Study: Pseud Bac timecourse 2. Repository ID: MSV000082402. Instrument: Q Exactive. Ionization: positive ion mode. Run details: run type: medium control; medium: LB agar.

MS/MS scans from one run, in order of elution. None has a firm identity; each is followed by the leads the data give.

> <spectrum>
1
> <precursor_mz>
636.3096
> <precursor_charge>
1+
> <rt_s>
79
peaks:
110.071,1.000 C5H8N3+
636.310,0.515 C27H42N9O9+ precursor
419.204,0.320
391.208,0.249
209.104,0.134 C9H13N4O2+
490.240,0.120 C22H32N7O6+
86.097,0.089 C5H12N+
181.108,0.082 C8H13N4O+
355.172,0.045
83.061,0.033
470.130,0.025
556.871,0.025
166.061,0.024
358.853,0.023
201.828,0.023
138.951,0.022
131.885,0.020
85.066,0.020
226.023,0.019
Annotation: Likely formula C27H41N9O9 ([M+H]+, ion C27H42N9O9+).

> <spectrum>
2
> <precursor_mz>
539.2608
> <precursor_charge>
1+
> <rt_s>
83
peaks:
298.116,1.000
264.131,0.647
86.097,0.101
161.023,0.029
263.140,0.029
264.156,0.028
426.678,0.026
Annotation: Small ions: 86.097 C5H12N+. Tentative formulas, best first: C26H39N2O10+ 0.11. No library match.

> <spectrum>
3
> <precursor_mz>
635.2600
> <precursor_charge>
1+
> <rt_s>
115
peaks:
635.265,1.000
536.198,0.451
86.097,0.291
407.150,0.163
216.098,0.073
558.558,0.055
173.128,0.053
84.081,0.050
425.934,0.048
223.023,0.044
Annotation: Small ions: 86.097 C5H12N+, 84.081 C5H10N+. No formula scored well. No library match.

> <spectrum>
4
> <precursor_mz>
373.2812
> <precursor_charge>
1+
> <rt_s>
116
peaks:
129.102,1.000 C6H13N2O+
118.086,0.377 C5H12NO2+
84.081,0.237 C5H10N+
183.113,0.152 C9H15N2O2+
86.097,0.147 C5H12N+
260.196,0.136 C12H26N3O3+
373.280,0.129 C18H37N4O4+ precursor
242.186,0.107 C12H24N3O2+
197.165,0.036
328.187,0.034
147.113,0.020
84.045,0.018
110.903,0.018
225.158,0.015
141.836,0.014
77.989,0.014
Annotation: Tentatively Lys-Ile-Leu, CCC(C)C(NC(=O)C(N)CCCCN)C(=O)NC(CC(C)C)C(=O)O or a related isomer (C18H36N4O4, [M+H]+). Class: Polypeptides.

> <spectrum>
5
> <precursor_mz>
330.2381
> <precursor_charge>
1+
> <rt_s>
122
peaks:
86.097,1.000 C5H12N+
185.165,1.000 C10H21N2O+
213.160,0.423 C11H21N2O2+
231.170,0.116 C11H23N2O3+ loss of C5H9NO
217.155,0.050 C10H21N2O3+
129.102,0.043 C6H13N2O+
118.086,0.027
104.053,0.027
84.081,0.013
130.068,0.011
Annotation: Tentatively Ile-Val-Val, CCC(C)C(N)C(=O)NC(C(=O)NC(C(=O)O)C(C)C)C(C)C or a related isomer (C16H31N3O4, [M+H]+). Class: Polypeptides.
Candidates for C16H31N3O4 [M+H]+, with the chance of each: Ile-Val-Val, CCC(C)C(N)C(=O)NC(C(=O)NC(C(=O)O)C(C)C)C(C)C, p=0.22 | Leu-Val-Val, CC(C)CC(N)C(=O)NC(C(=O)NC(C(=O)O)C(C)C)C(C)C, p=0.19 | Val-Leu-Val, CC(C)CC(NC(=O)C(N)C(C)C)C(=O)NC(C(=O)O)C(C)C, p=0.03 | something else, p=0.56
